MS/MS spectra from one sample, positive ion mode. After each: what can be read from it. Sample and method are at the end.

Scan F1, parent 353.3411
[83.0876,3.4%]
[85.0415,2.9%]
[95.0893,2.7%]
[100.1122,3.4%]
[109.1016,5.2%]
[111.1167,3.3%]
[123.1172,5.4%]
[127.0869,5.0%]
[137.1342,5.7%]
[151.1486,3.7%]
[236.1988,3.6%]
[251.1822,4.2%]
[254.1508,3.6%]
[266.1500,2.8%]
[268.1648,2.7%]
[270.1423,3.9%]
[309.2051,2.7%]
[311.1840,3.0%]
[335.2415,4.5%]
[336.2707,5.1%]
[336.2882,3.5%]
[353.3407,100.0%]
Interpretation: Best ion formula, uncertain: C23H45O2+. This scan alone may not settle the call. Elutes at 164 s.

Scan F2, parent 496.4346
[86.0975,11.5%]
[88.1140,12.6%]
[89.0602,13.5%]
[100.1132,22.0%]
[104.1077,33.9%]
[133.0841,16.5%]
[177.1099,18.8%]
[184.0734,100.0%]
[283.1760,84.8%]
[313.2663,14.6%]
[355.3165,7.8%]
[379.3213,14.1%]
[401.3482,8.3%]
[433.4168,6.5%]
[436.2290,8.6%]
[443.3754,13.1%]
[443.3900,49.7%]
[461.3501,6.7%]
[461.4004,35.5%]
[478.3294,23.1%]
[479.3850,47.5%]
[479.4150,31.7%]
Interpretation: Low-mass fragments fit 104.1077 C5H14NO+, 100.1132 C6H14N+, 89.0602 C4H9O2+, 86.0975 C5H12N+. Elutes at 166 s.

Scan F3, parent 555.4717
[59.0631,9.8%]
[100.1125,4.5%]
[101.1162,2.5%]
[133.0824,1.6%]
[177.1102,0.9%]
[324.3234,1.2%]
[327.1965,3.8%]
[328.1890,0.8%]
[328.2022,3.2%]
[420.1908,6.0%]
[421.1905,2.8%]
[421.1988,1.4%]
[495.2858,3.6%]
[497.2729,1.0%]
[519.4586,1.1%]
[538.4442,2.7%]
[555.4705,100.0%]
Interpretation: Precursor loses NH3 to 538.4442. Low-mass fragments fit 100.1125 C6H14N+. Elutes at 166 s.

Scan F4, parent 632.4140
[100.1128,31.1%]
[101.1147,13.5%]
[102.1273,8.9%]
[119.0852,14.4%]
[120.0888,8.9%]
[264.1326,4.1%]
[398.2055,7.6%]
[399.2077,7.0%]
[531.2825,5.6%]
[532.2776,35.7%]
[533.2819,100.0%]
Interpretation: Low-mass fragments fit 119.0852 C9H11+, 102.1273 C6H16N+, 100.1128 C6H14N+. Elutes at 167 s.

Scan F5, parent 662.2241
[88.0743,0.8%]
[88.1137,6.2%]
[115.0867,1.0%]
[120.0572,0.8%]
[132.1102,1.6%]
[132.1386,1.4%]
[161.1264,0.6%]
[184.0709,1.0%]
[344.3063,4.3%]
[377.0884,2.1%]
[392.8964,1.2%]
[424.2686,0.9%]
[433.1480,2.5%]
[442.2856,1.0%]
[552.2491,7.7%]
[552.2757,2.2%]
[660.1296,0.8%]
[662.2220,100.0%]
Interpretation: Low-mass fragments fit 132.1386 C7H18NO+, 115.0867 C5H11N2O+. Elutes at 168 s.

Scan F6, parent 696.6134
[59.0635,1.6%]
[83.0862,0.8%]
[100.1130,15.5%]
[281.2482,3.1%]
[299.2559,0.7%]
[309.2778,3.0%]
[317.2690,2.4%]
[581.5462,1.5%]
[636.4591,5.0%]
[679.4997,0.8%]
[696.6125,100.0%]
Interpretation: Low-mass fragments fit 100.1130 C6H14N+, 83.0862 C6H11+. Elutes at 168 s.

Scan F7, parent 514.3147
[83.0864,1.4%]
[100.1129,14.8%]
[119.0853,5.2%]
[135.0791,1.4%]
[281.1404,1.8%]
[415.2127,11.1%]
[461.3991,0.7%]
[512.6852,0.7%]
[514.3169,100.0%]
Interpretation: Low-mass fragments fit 119.0853 C9H11+, 100.1129 C6H14N+, 83.0864 C6H11+. Tentative formulas, best first: C30H44NO6+, score 0.19; C28H45NNaO6+, score 0.10. Elutes at 169 s.

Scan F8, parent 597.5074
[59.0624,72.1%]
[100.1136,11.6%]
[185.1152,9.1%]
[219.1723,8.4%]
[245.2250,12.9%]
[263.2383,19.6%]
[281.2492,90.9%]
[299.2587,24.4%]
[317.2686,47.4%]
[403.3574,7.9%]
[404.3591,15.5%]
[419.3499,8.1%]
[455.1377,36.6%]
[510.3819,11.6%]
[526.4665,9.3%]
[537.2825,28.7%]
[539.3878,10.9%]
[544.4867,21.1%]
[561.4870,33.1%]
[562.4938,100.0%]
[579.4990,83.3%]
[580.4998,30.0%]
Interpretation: Best ion formula, uncertain: C36H69O6+. This ion alone may not settle the call. Elutes at 170 s.
Peak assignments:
  579.4990 = C36H67O5+ loss of H2O
  562.4938 = C36H66O4+•
  561.4870 = C36H65O4+ loss of 2 H2O
  544.4867 = C36H64O3+•
  317.2686 = C18H37O4+
  299.2587 = C18H35O3+
  281.2492 = C18H33O2+
  263.2383 = C18H31O+
  245.2250 = C18H29+

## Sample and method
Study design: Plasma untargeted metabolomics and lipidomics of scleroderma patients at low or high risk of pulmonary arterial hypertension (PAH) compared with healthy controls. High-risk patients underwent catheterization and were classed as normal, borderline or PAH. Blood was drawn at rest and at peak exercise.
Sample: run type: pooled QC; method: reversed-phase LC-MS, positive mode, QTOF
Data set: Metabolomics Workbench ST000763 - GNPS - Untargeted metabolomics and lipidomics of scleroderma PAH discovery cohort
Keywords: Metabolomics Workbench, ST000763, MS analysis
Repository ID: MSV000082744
